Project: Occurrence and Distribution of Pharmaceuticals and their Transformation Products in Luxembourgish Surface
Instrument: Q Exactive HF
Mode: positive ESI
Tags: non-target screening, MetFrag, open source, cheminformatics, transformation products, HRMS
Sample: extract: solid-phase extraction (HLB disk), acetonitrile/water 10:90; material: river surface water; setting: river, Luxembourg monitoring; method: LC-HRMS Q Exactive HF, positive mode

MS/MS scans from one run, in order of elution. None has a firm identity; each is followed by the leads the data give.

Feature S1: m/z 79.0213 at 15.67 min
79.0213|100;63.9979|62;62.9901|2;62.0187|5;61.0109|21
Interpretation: [M+H]+ of C2H6OS: Dimethyl sulfoxide, C[S+](C)[O-]. Estimated probability 0.90.
Chance of each structure for C2H6OS [M+H]+: 0.90 Dimethyl sulfoxide, C[S+](C)[O-]; 0.10 something else
Peaks: 61.0109 C2H5S+ (H2O lost); 79.0213 C2H7OS+ (precursor)

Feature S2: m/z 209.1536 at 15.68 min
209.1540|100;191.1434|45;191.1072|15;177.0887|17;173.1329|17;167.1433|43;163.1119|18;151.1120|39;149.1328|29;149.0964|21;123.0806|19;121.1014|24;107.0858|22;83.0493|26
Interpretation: [M+H]+ of C13H20O2; best candidate, uncertain: CC(=O)C=CC12OC1(C)CCCC2(C)C. Estimated probability 0.67.
Chance of each structure for C13H20O2 [M+H]+: 0.67 CC(=O)C=CC12OC1(C)CCCC2(C)C; 0.06 3,3,5-trimethyl-4-[(E)-3-oxobut-1-enyl]cyclohexan-1-one, CC(=O)C=CC1C(C)CC(=O)CC1(C)C; 0.27 something else
Peaks: 83.0493 C5H7O+; 107.0858 C8H11+; 121.1014 C9H13+ (C4H8O2 lost); 123.0806 C8H11O+ (C5H10O lost); 149.0964 C10H13O+ (C3H8O lost); 149.1328 C11H17+ (C2H4O2 lost); 151.1120 C10H15O+ (C3H6O lost); 163.1119 C11H15O+ (C2H6O lost); 167.1433 C11H19O+ (C2H2O lost); 173.1329 C13H17+ (2 H2O lost); 191.1434 C13H19O+ (H2O lost); 209.1540 C13H21O2+ (precursor)

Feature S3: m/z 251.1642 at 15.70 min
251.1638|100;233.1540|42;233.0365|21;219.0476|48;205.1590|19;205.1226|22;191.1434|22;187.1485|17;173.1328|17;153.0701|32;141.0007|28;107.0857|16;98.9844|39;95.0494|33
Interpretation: C15H23O3+; most likely C15H22O3 as [M+H]+. No structure assigned. Estimated probability 0.91.
Peaks: 95.0494 C6H7O+; 107.0857 C8H11+; 153.0701 C12H9+ (C3H14O3 lost); 173.1328 C13H17+ (C2H6O3 lost); 187.1485 C14H19+ (CH2O2 + H2O lost); 191.1434 C13H19O+ (C2H4O2 lost); 205.1226 C13H17O2+ (C2H6O lost); 205.1590 C14H21O+ (CH2O2 lost); 233.1540 C15H21O2+ (H2O lost); 251.1638 C15H23O3+ (precursor)

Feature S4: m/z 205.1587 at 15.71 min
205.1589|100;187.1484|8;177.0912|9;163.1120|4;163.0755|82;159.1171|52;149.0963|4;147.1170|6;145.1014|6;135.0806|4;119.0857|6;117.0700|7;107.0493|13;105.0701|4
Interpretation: The ion is C14H21O+.

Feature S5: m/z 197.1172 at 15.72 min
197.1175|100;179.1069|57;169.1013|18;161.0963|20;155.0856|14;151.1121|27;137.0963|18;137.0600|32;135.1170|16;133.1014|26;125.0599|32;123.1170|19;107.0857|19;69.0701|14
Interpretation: [M+H]+ of C11H16O3; best candidate, uncertain: Loliolide, CC1(C)CC(O)CC2(C)OC(=O)C=C12. Estimated probability 0.58.
Chance of each structure for C11H16O3 [M+H]+: 0.58 Loliolide, CC1(C)CC(O)CC2(C)OC(=O)C=C12; 0.42 something else
Peaks: 69.0701 C5H9+; 107.0857 C8H11+ (C3H6O3 lost); 123.1170 C9H15+ (C2H2O3 lost); 125.0599 C7H9O2+ (C4H8O lost); 133.1014 C10H13+ (CH2O2 + H2O lost); 135.1170 C10H15+ (CH2O3 lost); 137.0600 C8H9O2+ (C3H8O lost); 137.0963 C9H13O+ (C2H4O2 lost); 151.1121 C10H15O+ (CH2O2 lost); 161.0963 C11H13O+ (2 H2O lost); 179.1069 C11H15O2+ (H2O lost); 197.1175 C11H17O3+ (precursor)

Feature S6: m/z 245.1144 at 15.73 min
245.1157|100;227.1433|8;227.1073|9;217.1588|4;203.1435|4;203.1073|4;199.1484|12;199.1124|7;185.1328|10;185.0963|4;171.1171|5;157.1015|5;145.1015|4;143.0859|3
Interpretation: The ion is C13H18NaO3+. Another ion of the same compound would help confirm this.

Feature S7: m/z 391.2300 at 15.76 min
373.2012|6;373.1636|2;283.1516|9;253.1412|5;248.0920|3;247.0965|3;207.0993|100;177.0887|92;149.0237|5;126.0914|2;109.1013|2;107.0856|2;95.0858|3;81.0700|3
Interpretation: [M+H]+ of C15H30N6O6, probably Hexa(methoxymethyl)melamine, COCN(COC)c1nc(N(COC)COC)nc(N(COC)COC)n1. Likely class: Organonitrogen compounds. Estimated probability 0.90.
Chance of each structure for C15H30N6O6 [M+H]+: 0.90 Hexa(methoxymethyl)melamine, COCN(COC)c1nc(N(COC)COC)nc(N(COC)COC)n1; 0.10 something else
Peaks: 149.0237 C8H5O3+; 177.0887 C7H9N6+; 207.0993 C8H11N6O+

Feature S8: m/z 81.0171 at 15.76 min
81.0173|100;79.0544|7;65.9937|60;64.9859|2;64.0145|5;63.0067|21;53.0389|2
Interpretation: Mass differences fit H2O to 63.0067. No confident formula. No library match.

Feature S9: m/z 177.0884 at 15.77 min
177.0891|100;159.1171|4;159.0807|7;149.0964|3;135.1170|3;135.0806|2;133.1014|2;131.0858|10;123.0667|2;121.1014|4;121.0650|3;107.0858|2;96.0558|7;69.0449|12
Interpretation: Tentative composition C7H9N6+. This spectrum alone may not be enough to confirm it.

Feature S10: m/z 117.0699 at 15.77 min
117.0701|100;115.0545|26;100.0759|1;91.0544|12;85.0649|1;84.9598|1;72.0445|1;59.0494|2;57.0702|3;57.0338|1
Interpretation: The ion is C9H9+.

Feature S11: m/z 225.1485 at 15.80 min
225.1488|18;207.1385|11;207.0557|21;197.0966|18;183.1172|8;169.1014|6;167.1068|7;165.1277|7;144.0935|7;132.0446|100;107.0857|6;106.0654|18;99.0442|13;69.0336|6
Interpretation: The ion is C13H21O3+. This scan alone may not settle the call.

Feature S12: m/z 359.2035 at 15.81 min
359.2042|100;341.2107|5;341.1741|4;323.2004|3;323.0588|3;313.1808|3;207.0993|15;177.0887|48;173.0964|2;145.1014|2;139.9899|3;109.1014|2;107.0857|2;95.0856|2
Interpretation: The ion is C14H27N6O5+. This scan alone may not settle the call. Estimated probability 0.93.
Chance of each structure for C14H28N6O6 [M+H-H2O]+: 0.30 COCN(CO)c1nc(N(COC)COC)nc(N(COC)COC)n1; 0.70 something else
Peaks: 95.0856 C7H11+; 107.0857 C8H11+; 109.1014 C8H13+; 177.0887 C7H9N6+; 359.2042 C14H27N6O5+ (precursor)

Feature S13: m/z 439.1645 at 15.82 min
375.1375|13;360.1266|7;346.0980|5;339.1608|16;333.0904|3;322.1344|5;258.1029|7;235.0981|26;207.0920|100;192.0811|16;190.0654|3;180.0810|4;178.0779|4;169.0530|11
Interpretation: C22H24ClN6O2+; most likely C22H23ClN6O2 as [M+H]+. No structure assigned. Likely class: Azoles. Estimated probability 0.99.
Chance of each structure for C22H23ClN6O2 [M+H]+: 0.16 CCCC(O)c1nc(Cl)c(CO)n1Cc1ccc(-c2ccccc2-c2nn[nH]n2)cc1; 0.14 CC(O)CCc1nc(Cl)c(CO)n1Cc1ccc(-c2ccccc2-c2nn[nH]n2)cc1; 0.70 something else
Peaks: 169.0530 C8H10ClN2+; 180.0810 C13H10N+; 192.0811 C14H10N+; 207.0920 C14H11N2+; 235.0981 C14H11N4+; 258.1029 C17H12N3+; 339.1608 C22H19N4+

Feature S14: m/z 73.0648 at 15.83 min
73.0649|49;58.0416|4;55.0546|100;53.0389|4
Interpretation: C4H9O+; most likely C4H8O as [M+H]+. No structure assigned. Estimated probability 0.95.
Chance of each structure for C4H8O [M+H]+: 0.47 Butanone, CCC(C)=O; 0.11 2-methylpropanal, CC(C)C=O; 0.42 something else
Peaks: 55.0546 C4H7+ (H2O lost); 73.0649 C4H9O+ (precursor)

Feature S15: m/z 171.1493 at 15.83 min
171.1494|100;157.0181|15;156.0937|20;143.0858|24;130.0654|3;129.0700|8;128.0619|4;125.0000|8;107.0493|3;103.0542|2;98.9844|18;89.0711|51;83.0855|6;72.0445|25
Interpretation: C9H19N2O+; most likely C9H18N2O as [M+H]+. No structure assigned.

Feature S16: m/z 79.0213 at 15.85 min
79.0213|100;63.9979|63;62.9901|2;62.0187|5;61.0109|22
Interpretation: [M+H]+ of C2H6OS: Dimethyl sulfoxide, C[S+](C)[O-]. Estimated probability 0.90.
Chance of each structure for C2H6OS [M+H]+: 0.90 Dimethyl sulfoxide, C[S+](C)[O-]; 0.10 something else
Peaks: 61.0109 C2H5S+ (H2O lost); 79.0213 C2H7OS+ (precursor)

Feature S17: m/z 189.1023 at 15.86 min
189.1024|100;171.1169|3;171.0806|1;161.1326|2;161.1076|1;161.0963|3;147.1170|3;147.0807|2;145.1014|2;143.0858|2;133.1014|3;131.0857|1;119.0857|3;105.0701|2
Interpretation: Tentative composition C11H13N2O+. Estimated probability 0.79.
Chance of each structure for C11H12N2O [M+H]+: 0.21 Antipyrine, Cc1cc(=O)n(-c2ccccc2)n1C; 0.79 something else
Peaks: 105.0701 C8H9+ (C3H4N2O lost); 119.0857 C9H11+ (C2H2N2O lost); 131.0857 C10H11+ (CH2N2O lost); 133.1014 C10H13+ (CN2O lost); 147.0807 C10H11O+ (CH2N2 lost); 161.1076 C10H13N2+ (CO lost); 189.1024 C11H13N2O+ (precursor)

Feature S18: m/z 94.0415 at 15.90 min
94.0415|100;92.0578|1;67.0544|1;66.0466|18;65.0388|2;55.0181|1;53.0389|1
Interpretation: Mass differences fit CO to 66.0466. By mass alone: 65.0388 C5H5+, 53.0389 C4H5+. No confident formula. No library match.

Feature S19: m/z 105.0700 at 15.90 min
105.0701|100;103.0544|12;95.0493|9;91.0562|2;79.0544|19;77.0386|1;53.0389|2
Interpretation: The ion is C8H9+.

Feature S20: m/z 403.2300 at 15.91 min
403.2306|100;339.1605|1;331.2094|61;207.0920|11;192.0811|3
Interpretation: C18H36NaO8+; most likely C18H36O8 as [M+Na]+. No structure assigned. This scan alone may not settle the call. Estimated probability 0.90.
Chance of each structure for C18H36O8 [M+Na]+: 0.24 CCC(C)COCCOCCOCCOCCOCCOCCC(=O)O; 0.19 CCCCCOCCOCCOCCOCCOCCOCCC(=O)O; 0.05 CC(O)COC(C)COC(C)COC(C)COC(C)COCCC(=O)O; 0.52 something else
Peaks: 331.2094 C15H32NaO6+ (C3H4O2 lost); 403.2306 C18H36NaO8+ (precursor)

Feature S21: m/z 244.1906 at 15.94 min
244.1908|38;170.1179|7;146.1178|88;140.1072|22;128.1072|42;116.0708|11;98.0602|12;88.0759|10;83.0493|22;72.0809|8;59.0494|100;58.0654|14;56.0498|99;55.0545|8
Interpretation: [M+H]+ of C13H25NO3, probably CC(C)(O)CON1C(C)(C)CC(=O)CC1(C)C. Estimated probability 0.75.
Chance of each structure for C13H25NO3 [M+H]+: 0.75 CC(C)(O)CON1C(C)(C)CC(=O)CC1(C)C; 0.25 something else
Peaks: 55.0545 C4H7+; 56.0498 C3H6N+; 58.0654 C3H8N+; 59.0494 C3H7O+; 72.0809 C4H10N+; 83.0493 C5H7O+; 88.0759 C4H10NO+; 98.0602 C5H8NO+; 116.0708 C5H10NO2+; 128.1072 C7H14NO+; 140.1072 C8H14NO+; 146.1178 C7H16NO2+ (C6H10O lost); 170.1179 C9H16NO2+ (C4H10O lost); 244.1908 C13H26NO3+ (precursor)

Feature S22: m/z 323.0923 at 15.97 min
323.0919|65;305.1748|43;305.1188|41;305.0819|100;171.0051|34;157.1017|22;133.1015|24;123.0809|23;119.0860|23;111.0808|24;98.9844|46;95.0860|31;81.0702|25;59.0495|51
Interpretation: Mass differences fit H2O to 305.0819. By mass alone: 123.0809 C8H11O+, 119.0860 C9H11+, 111.0808 C7H11O+, 95.0860 C7H11+, 81.0702 C6H9+, 59.0495 C3H7O+. No confident formula. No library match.

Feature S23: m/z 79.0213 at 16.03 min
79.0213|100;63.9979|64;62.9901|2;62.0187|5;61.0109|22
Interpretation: [M+H]+ of C2H6OS: Dimethyl sulfoxide, C[S+](C)[O-]. Estimated probability 0.90.
Chance of each structure for C2H6OS [M+H]+: 0.90 Dimethyl sulfoxide, C[S+](C)[O-]; 0.10 something else
Peaks: 61.0109 C2H5S+ (H2O lost); 79.0213 C2H7OS+ (precursor)

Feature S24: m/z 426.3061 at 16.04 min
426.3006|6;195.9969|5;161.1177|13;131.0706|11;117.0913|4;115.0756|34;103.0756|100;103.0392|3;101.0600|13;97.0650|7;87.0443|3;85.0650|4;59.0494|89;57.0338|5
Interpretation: C20H44NO8+; most likely C20H40O8 as [M+NH4]+. No structure assigned. Estimated probability 0.81.
Peaks: 57.0338 C3H5O+; 59.0494 C3H7O+; 97.0650 C6H9O+; 101.0600 C5H9O2+; 103.0756 C5H11O2+; 115.0756 C6H11O2+; 131.0706 C6H11O3+; 161.1177 C8H17O3+

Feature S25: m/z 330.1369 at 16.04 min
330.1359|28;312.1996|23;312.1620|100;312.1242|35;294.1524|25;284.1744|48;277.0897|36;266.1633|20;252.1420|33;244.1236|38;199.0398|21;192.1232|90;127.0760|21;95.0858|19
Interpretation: Tentative composition C15H24NO5S+. This scan alone may not settle the call. Estimated probability 0.86.
Peaks: 95.0858 C7H11+; 127.0760 C7H11O2+; 192.1232 C8H18NO4+; 252.1420 C14H22NOS+ (CH2O4 lost); 277.0897 C15H17O3S+ (2 H2O + NH3 lost); 330.1359 C15H24NO5S+ (precursor)

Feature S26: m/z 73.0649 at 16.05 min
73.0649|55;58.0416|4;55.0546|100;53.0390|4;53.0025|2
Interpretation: C4H9O+; most likely C4H8O as [M+H]+. No structure assigned. Estimated probability 0.95.
Chance of each structure for C4H8O [M+H]+: 0.47 Butanone, CCC(C)=O; 0.11 2-methylpropanal, CC(C)C=O; 0.42 something else
Peaks: 55.0546 C4H7+ (H2O lost); 73.0649 C4H9O+ (precursor)

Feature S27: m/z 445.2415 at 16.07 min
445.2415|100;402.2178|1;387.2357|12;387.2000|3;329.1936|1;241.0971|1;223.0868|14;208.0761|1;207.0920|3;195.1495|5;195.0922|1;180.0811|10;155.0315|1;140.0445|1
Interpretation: Tentative composition C20H38NaO9+. Another ion of the same compound would help confirm this.

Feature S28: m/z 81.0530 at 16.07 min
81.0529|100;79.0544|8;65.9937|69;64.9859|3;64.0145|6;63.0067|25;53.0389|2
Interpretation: Tentative composition C5H6N+. What was isolated is the M+1 isotope of that ion.

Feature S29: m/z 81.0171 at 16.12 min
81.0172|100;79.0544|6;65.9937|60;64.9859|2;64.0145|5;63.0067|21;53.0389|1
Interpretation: Mass differences fit H2O to 63.0067. No confident formula. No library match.
